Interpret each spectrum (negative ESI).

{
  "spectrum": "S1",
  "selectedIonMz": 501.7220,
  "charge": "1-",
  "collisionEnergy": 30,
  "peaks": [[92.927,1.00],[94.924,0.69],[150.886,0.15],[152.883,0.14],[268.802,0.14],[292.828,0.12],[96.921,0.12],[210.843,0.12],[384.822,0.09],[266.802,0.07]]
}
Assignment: Reads as inorganic or metal-containing ion. Estimated probability 0.80. Retention time: 1.1 min.

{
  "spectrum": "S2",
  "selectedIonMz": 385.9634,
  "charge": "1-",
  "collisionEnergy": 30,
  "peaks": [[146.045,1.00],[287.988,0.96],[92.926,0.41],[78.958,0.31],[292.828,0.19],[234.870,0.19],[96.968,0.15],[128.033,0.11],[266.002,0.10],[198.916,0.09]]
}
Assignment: Unassigned. Retention time: 1.3 min.

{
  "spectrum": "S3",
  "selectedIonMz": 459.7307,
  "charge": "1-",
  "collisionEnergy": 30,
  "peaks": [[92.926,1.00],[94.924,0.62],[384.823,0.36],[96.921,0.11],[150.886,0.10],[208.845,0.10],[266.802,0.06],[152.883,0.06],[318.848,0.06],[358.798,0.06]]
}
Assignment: Reads as inorganic or metal-containing ion. Estimated probability 0.80. Retention time: 1.1 min.

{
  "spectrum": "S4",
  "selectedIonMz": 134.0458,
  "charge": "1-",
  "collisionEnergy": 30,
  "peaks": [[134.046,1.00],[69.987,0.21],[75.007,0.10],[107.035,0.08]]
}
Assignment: Ion formula probably C4H8NO4-. Retention time: 1.0 min.

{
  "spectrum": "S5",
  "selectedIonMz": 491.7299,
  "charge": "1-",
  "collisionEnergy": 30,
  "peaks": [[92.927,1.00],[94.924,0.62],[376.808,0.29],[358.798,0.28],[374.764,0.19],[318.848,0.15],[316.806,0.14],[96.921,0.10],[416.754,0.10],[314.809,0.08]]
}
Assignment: Reads as inorganic or metal-containing ion. Estimated probability 0.65. Retention time: 1.1 min.

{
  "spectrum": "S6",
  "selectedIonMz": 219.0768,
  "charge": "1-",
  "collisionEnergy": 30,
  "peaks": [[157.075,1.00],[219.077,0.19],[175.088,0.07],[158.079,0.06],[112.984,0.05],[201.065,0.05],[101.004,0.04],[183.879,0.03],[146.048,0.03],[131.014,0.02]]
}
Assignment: Candidate ion formulas, none certain: C11H11N2O3- 0.90. The first would be C11H12N2O3 as [M-H]-. If C11H11N2O3-: fragment formulas: 201.065 C11H9N2O2-, 157.075 C10H9N2-. Retention time: 2.9 min.

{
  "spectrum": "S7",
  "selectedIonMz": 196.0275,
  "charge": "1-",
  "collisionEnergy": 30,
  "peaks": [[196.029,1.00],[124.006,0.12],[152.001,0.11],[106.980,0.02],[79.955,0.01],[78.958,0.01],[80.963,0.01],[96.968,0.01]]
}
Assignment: Candidate ion formulas, none certain: C5H10NO5S- 0.70. The first would be C5H11NO5S as [M-H]-. If C5H10NO5S-: assigned ions: 152.001 C3H6NO4S-, 124.006 C2H6NO3S-, 106.980 C2H3O3S-. Retention time: 1.4 min.

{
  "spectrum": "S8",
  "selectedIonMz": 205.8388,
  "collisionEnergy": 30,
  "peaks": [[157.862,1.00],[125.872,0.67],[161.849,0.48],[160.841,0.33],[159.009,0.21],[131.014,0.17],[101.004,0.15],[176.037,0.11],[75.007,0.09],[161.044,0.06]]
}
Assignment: Losses from the precursor: HPO3 to 125.872. Retention time: 2.7 min.

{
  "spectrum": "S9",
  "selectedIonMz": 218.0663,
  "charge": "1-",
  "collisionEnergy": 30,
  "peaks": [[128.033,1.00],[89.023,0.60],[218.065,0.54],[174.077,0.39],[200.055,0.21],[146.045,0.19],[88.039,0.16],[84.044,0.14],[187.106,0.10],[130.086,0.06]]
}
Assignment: Losses from the precursor: H2O to 200.055, C5H7NO3 to 89.023. Retention time: 2.2 min.

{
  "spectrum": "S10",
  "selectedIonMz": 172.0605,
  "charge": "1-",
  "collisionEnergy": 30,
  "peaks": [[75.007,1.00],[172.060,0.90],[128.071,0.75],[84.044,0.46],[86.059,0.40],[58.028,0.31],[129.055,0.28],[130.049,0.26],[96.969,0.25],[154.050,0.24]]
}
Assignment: Ion formula probably C7H10NO4-. Another ion of the same compound would help confirm this. Estimated probability 0.63. Retention time: 2.5 min.
Assigned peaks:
- 58.028 C2H4NO- (C5H6O3 lost)
- 84.044 C4H6NO- (C3H4O3 lost)
- 128.071 C6H10NO2- (CO2 lost)
- 129.055 C6H9O3- (HNCO lost)
- 130.049 C5H8NO3- (C2H2O lost)
- 154.050 C7H8NO3- (H2O lost)
- 172.060 C7H10NO4- precursor

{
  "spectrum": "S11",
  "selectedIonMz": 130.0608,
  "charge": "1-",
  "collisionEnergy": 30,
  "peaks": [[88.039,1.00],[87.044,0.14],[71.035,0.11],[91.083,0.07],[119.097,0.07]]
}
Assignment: No annotation. Retention time: 1.3 min.

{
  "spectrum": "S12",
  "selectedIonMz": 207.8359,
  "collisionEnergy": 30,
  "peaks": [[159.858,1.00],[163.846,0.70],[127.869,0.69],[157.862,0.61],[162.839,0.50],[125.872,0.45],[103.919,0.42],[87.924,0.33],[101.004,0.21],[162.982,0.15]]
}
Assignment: Reads as inorganic or metal-containing ion. Estimated probability 0.80. Retention time: 2.7 min.

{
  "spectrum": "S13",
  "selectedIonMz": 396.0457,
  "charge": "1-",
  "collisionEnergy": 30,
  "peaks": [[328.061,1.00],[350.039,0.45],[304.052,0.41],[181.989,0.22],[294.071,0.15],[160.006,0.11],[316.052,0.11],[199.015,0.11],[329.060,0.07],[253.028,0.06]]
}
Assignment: Losses from the precursor: CH2O2 to 350.039. Retention time: 1.6 min.

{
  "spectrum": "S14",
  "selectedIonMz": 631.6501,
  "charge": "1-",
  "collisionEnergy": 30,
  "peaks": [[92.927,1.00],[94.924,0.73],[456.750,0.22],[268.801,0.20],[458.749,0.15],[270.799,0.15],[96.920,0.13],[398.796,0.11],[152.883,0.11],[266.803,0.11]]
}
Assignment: Reads as inorganic or metal-containing ion. Estimated probability 0.65. Retention time: 1.1 min.

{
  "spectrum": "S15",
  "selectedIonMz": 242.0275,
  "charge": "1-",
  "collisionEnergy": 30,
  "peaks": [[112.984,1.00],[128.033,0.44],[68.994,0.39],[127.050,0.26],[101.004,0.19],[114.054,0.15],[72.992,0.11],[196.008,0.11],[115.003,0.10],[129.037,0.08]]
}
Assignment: Losses from the precursor: C5H7NO3 to 112.984. Retention time: 1.9 min.

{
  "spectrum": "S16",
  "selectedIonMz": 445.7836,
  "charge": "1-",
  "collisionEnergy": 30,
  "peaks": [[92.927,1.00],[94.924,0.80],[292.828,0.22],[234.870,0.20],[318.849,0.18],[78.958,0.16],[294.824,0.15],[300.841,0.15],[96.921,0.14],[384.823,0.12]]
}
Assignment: Reads as inorganic or metal-containing ion. Estimated probability 0.65. Retention time: 1.1 min.

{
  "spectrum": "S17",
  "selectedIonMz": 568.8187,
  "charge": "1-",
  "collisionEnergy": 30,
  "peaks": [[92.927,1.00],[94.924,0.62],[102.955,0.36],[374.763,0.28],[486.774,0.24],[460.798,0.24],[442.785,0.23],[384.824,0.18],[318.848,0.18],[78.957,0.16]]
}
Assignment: Reads as inorganic or metal-containing ion. Estimated probability 0.80. Retention time: 1.1 min.

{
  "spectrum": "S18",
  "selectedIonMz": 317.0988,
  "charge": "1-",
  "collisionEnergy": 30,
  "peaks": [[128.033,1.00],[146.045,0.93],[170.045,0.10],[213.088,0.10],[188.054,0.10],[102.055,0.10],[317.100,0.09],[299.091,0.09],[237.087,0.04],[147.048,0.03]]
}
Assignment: Not annotated. Retention time: 2.7 min.

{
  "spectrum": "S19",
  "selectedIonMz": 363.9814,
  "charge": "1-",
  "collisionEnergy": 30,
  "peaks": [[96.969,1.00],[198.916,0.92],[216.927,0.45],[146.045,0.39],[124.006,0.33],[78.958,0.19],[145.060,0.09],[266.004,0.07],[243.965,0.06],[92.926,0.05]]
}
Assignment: Not annotated. Retention time: 1.3 min.

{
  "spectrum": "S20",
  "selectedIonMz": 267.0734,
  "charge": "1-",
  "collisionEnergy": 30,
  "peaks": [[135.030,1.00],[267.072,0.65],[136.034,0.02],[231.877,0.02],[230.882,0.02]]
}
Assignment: [M-H]- of C10H12N4O5, probably Inosine, O=c1nc[nH]c2c1ncn2C1OC(CO)C(O)C1O. Class: Purine nucleosides. Estimated probability 0.78. Retention time: 2.9 min.
Assigned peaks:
- 135.030 C5H3N4O- (C5H8O4 lost)
- 267.072 C10H11N4O5- precursor
Chance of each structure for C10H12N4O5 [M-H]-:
- Inosine, O=c1nc[nH]c2c1ncn2C1OC(CO)C(O)C1O: 0.78
- Allopurinol riboside, OCC1OC(n2ncc3c(O)ncnc32)C(O)C1O: 0.09
- 2-(hydroxymethyl)-5-(7H-purin-6-yloxy)oxolane-3,4-diol, OCC1OC(Oc2ncnc3nc[nH]c23)C(O)C1O: 0.03
- none of these: 0.10

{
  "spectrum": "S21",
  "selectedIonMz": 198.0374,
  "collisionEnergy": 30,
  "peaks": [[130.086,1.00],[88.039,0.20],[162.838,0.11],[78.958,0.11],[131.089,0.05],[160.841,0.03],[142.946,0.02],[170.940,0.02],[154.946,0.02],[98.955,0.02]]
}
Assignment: No annotation. Retention time: 2.4 min.

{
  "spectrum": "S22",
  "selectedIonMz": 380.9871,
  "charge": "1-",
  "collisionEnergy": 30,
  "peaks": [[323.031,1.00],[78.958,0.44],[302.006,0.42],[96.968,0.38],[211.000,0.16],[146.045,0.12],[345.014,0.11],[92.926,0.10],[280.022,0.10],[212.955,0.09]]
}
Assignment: Unknown. Retention time: 1.5 min.

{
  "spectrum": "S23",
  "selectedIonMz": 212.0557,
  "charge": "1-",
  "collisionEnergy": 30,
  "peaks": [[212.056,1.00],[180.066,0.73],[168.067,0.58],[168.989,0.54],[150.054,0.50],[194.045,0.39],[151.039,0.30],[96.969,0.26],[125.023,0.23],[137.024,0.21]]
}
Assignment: C9H10NO5-; most likely C9H11NO5 as [M-H]-. No structure assigned. Retention time: 2.1 min.

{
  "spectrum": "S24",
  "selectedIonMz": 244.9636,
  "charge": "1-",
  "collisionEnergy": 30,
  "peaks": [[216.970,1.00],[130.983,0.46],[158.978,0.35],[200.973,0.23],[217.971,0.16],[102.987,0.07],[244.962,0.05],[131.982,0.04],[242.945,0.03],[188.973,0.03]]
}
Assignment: Reads as inorganic or metal-containing ion. Estimated probability 0.80. Retention time: 1.0 min.

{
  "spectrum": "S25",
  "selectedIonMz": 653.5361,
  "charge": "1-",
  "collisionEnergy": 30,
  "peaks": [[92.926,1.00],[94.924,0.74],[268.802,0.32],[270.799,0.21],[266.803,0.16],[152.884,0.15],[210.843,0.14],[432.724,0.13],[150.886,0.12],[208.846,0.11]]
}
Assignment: Reads as inorganic or metal-containing ion. Estimated probability 0.65. Retention time: 1.2 min.

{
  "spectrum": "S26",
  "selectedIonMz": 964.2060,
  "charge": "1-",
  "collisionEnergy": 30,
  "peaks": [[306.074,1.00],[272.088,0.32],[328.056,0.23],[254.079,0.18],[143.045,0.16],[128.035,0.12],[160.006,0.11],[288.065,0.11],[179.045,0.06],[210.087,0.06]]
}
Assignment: Unassigned. Retention time: 1.7 min.

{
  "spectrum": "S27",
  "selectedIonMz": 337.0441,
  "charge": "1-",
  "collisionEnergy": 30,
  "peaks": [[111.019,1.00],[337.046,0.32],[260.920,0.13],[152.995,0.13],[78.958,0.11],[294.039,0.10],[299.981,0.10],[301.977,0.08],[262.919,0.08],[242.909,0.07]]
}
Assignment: Candidate ion formulas, none certain: C10H14N2O9P- 0.19. Retention time: 2.7 min.

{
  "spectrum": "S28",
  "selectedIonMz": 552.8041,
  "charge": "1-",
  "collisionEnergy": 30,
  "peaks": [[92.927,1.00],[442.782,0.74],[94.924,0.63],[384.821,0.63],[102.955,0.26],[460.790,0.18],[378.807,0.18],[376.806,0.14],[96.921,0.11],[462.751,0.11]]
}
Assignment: Reads as inorganic or metal-containing ion. Estimated probability 0.65. Retention time: 1.1 min.

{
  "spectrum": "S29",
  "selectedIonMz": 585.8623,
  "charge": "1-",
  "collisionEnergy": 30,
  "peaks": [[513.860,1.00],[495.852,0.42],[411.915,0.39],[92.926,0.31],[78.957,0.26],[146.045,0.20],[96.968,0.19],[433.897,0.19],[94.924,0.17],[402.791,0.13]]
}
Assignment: Reads as inorganic or metal-containing ion. Estimated probability 0.65. Retention time: 1.3 min.

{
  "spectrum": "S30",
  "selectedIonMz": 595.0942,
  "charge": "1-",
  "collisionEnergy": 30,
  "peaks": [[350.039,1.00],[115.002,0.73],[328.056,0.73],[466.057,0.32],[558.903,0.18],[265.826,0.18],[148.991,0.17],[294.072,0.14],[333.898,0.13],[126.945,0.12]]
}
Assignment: Unknown. Retention time: 1.9 min.

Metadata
Organism: Homo sapiens
Instrument: Agilent 6545 QTOF
Strain: MDA-MB-231
Extract: 80% methanol
Material: breast cancer cells
Genotype: control (empty vector)
Sample: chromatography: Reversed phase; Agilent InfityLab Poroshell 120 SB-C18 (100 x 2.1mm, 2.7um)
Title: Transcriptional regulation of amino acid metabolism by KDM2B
